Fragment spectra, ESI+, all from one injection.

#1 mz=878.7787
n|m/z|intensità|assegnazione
1|467.3362|8|C27H47O6+
2|561.4857|8|C36H65O4+
3|563.5005|10|
4|565.5169|5|C36H69O4+
5|575.5028|10|C37H67O4+
6|577.5110|18|C36H67NO4+•
7|578.4887|5|
8|579.4618|77|C35H63O6+
9|589.5156|14|
10|591.5177|22|C34H71O7+
11|593.5078|4|
12|603.5327|100|C39H71O4+
13|605.5129|14|C38H69O5+
14|607.5216|4|
15|731.5831|5|
16|843.7406|14|C54H99O6+ loss of H2O + NH3
17|861.7307|15|
Ion formula probably C54H104NO7+. Retention time: 568 s.

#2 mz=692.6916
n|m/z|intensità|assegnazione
1|278.2843|9|C19H36N+
2|292.3007|15|C20H38N+
3|306.3139|6|
4|309.3328|5|
5|310.3129|7|C20H40NO+
6|320.3334|11|C22H42N+
7|577.5245|20|
8|593.5826|10|
9|593.6045|16|C43H77+ loss of C2H13NO3
10|656.6608|18|
11|674.6790|100|C45H88NO2+ loss of H2O
12|675.5845|5|
13|675.6237|5|
14|692.6887|37|C45H90NO3+ (precursor)
Probably Cer 45:1;O2, C45H89NO3, as [M+H]+. Retention time: 570 s.

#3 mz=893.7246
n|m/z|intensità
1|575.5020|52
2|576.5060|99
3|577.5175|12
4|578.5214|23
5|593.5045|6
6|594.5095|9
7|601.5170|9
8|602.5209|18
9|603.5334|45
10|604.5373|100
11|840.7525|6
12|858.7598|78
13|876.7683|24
Ion formula probably C55H98NaO7+. Retention time: 571 s.

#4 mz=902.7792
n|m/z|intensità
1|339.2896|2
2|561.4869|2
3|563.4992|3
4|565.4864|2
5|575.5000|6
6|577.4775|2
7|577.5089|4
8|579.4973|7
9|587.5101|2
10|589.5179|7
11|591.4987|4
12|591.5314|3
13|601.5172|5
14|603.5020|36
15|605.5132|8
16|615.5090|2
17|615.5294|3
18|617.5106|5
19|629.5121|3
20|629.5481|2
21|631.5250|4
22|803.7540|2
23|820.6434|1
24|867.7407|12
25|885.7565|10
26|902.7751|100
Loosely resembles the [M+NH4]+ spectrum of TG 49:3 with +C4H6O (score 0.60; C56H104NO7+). Precursor loses NH3 to 885.7565, H2O + NH3 to 867.7407. Retention time: 574 s.

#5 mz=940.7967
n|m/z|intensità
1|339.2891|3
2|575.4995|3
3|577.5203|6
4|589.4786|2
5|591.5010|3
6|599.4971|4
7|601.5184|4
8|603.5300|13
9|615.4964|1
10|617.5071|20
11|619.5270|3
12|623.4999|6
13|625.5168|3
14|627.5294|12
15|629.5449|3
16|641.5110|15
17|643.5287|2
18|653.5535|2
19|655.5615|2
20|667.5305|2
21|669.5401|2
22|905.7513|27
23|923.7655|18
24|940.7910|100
Ion formula C59H106NO7+; adduct and structure open. Retention time: 574 s.

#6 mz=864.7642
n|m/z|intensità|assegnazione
1|519.4387|27|C33H59O4+
2|549.4850|16|C35H65O4+
3|551.5011|10|C35H67O4+
4|563.4636|10|
5|565.4804|100|C35H65O5+
6|577.5170|91|C37H69O4+
7|591.4965|88|C37H67O5+
8|593.5107|11|
9|605.5449|5|
10|619.5292|6|C39H71O5+
11|621.4858|6|
12|847.7337|20|
Ion formula probably C53H102NO7+. Retention time: 576 s.

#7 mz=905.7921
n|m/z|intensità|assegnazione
1|59.0630|4|
2|575.5016|2|
3|576.5035|3|C36H66NO4+
4|589.5161|1|
5|590.5206|2|
6|592.5301|1|C37H70NO4+
7|603.5325|8|
8|604.5354|15|C38H70NO4+
9|605.5132|16|
10|606.5156|31|
11|630.5538|2|
12|633.5460|2|
13|634.5469|3|
14|870.7584|3|C55H100NO6+ loss of H2O + NH3
15|888.7725|3|C55H102NO7+ loss of NH3
16|905.7883|100|C55H105N2O7+ (precursor)
Ion formula probably C55H105N2O7+. This ion alone may not settle the call. Retention time: 577 s.

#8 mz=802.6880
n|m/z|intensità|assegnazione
1|264.2684|10|C18H34N+
2|479.4091|5|C30H55O4+
3|493.4238|5|C31H57O4+
4|502.4968|8|C34H64NO+
5|503.4074|3|C32H55O4+
6|505.4239|5|C32H57O4+
7|507.4415|5|C32H59O4+
8|517.4216|3|
9|519.4380|3|
10|520.5059|5|
11|522.5240|13|C34H68NO2+
12|531.4406|12|C34H59O4+
13|533.4539|13|C34H61O4+
14|535.4713|2|C34H63O4+
15|540.5321|4|
16|545.4539|4|C35H61O4+
17|547.4707|12|C35H63O4+
18|559.4713|8|C36H63O4+
19|561.4870|4|C36H65O4+
20|571.4717|2|C37H63O4+
21|573.4843|4|
22|784.7509|45|
23|785.6642|4|C50H89O6+ loss of NH3
24|802.6902|100|C50H92NO6+ (precursor)
Ion formula C50H92NO6+; adduct and structure open. Retention time: 578 s.

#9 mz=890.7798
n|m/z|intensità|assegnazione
1|545.4543|8|C35H61O4+
2|575.5015|13|C37H67O4+
3|577.5172|21|C37H69O4+
4|591.4956|100|C37H67O5+
5|593.5104|5|
6|603.5328|54|C39H71O4+
7|617.5120|17|C39H69O5+
8|619.5279|12|C39H71O5+
9|855.7355|6|
10|873.7479|18|
11|890.7693|77|
Ion formula probably C55H104NO7+. Retention time: 579 s.

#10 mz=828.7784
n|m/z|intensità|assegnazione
1|264.2693|10|C18H34N+
2|311.2575|14|C19H35O3+
3|493.4236|10|C31H57O4+
4|505.4233|38|C32H57O4+
5|507.4411|50|C32H59O4+
6|519.4422|61|C33H59O4+
7|521.4559|11|C33H61O4+
8|522.5225|64|C34H68NO2+
9|529.4263|18|
10|531.4414|46|C34H59O4+
11|533.4547|32|C34H61O4+
12|540.5364|17|C34H70NO3+
13|543.4407|19|
14|545.4568|22|C35H61O4+
15|547.4709|13|C35H63O4+
16|557.4550|68|
17|559.4709|84|C36H63O4+
18|561.4863|49|C36H65O4+
19|571.4696|22|
20|573.4857|75|C37H65O4+
21|575.5038|19|C37H67O4+
22|585.4865|35|
23|587.5034|17|C38H67O4+
24|597.4827|10|
25|599.5013|15|
26|793.6740|11|
27|810.7673|100|C54H100NO3+ loss of H2O
28|811.6757|64|
Ion C54H102NO4+, likely [M+H]+ of C54H101NO4; structure open. Retention time: 586 s.
Chance of each structure for C54H101NO4 [M+H]+: CCCCCCCCC=CCCCCCCCC(=O)NC(COC(=O)CCCCCCCC=CCCCCCCCC)C(O)C=CCCCCCCCCCCCCC, p=0.10 | something else, p=0.90

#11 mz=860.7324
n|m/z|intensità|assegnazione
1|88.0772|3|
2|100.1133|3|
3|313.2758|4|C19H37O3+
4|339.2877|2|C21H39O3+
5|547.4700|5|C35H63O4+
6|549.4868|27|C35H65O4+
7|551.5011|1|C35H67O4+
8|561.4452|2|
9|573.4873|4|C37H65O4+
10|575.5007|10|C37H67O4+
11|577.5175|24|C37H69O4+
12|587.4678|2|C37H63O5+
13|589.4806|2|C37H65O5+
14|825.6924|2|
15|843.7020|11|
16|860.7346|100|C53H98NO7+ (precursor)
Ion formula probably C53H98NO7+. Retention time: 586 s.

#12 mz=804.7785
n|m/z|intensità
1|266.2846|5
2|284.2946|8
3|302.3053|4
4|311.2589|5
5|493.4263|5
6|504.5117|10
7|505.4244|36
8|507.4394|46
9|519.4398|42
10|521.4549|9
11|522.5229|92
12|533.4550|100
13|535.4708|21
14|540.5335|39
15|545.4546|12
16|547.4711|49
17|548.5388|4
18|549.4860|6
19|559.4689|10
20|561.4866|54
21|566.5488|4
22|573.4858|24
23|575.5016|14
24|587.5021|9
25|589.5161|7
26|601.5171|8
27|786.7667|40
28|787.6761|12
Ion formula probably C52H102NO4+. Retention time: 588 s.

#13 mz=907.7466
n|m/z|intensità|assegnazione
1|59.0623|11|
2|566.5215|4|
3|577.5200|26|
4|578.5171|54|C36H68NO4+
5|580.4929|7|C35H66NO5+
6|591.5309|20|C33H71N2O6+
7|592.5348|36|
8|594.5168|5|
9|604.5360|4|
10|605.5129|18|C38H69O5+
11|605.5449|12|
12|606.5306|78|C37H70N2O4+•
13|607.5276|54|C38H71O5+
14|608.5314|100|C40H68N2O2+•
15|619.5275|19|C39H71O5+
16|620.5309|43|C41H68N2O2+•
17|632.5564|4|
18|633.5421|25|C40H73O5+
19|634.5455|61|
20|822.6623|18|C52H88NO6+ loss of C5H11N
21|847.6335|35|
22|872.7733|4|
23|890.7264|5|C57H96NO6+ loss of NH3
24|890.7887|18|
Ion formula probably C57H99N2O6+. This ion alone may not settle the call. Retention time: 592 s.

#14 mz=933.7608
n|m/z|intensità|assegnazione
1|59.0629|24|
2|573.4852|7|
3|591.5284|7|
4|592.5340|12|
5|603.5290|30|
6|604.5335|42|C38H70NO4+
7|605.5090|8|C40H65N2O2+
8|606.5131|8|
9|608.5294|5|
10|617.5407|6|C42H69N2O+
11|618.5491|6|C39H72NO4+
12|619.5296|11|C39H71O5+
13|620.5338|6|
14|631.5681|4|C41H75O4+
15|632.5640|9|C40H74NO4+
16|633.5409|57|C42H69N2O2+
17|634.5436|100|C39H72NO5+
18|660.5643|4|
19|848.6725|16|C54H90NO6+ loss of C5H11N
20|873.6437|62|
21|875.7180|4|C57H95O6+ loss of C2H6N2
22|898.7908|7|
23|916.7991|14|
Ion formula probably C59H101N2O6+. This ion alone may not settle the call. Retention time: 594 s.

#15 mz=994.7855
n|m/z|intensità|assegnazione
1|217.0174|4|
2|649.5187|16|C43H69O4+
3|695.5034|4|C47H67O4+
4|799.6760|7|C58H87O+ loss of C7H17NO5
5|800.6722|71|C57H86NO+ loss of C8H18O5
6|994.7744|100|
Ion formula C65H104NO6+; adduct and structure open. A better scan would help confirm this. Retention time: 608 s.

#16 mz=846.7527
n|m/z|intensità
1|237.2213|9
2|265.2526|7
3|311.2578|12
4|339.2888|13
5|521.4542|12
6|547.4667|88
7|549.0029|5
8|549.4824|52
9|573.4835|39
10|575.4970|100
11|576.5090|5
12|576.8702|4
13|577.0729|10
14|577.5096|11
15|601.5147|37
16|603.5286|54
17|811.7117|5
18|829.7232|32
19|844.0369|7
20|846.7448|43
Ion formula C53H100NO6+; adduct and structure open. A better scan would help confirm this. Retention time: 612 s.

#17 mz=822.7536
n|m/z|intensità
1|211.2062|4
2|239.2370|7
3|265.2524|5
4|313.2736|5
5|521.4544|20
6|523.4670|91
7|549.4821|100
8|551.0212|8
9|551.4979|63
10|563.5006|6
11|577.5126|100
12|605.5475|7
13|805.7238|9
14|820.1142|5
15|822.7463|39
Ion formula probably C51H100NO6+. The call may need more than this one scan. Retention time: 621 s.

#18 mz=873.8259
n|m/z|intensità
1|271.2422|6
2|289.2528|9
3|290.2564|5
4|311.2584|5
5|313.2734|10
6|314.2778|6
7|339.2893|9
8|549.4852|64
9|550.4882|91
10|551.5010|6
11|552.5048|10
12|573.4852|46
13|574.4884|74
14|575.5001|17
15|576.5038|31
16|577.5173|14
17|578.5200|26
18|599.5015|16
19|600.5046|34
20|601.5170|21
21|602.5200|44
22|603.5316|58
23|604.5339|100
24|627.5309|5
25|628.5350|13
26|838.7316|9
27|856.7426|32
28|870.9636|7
Ion formula probably C57H109O5+. Much of the strong signal is not assigned to this ion. Retention time: 621 s.

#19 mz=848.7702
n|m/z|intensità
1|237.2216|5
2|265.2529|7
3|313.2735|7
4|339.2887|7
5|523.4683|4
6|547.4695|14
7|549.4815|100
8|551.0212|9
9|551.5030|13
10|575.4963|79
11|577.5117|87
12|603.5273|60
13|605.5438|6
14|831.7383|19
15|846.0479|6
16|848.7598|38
Ion formula C53H102NO6+; adduct and structure open. Retention time: 624 s.

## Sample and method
Source: Homo sapiens
This injection: material: cultured liver cells; strain: Huh-7; method: positive mode QTOF
Study: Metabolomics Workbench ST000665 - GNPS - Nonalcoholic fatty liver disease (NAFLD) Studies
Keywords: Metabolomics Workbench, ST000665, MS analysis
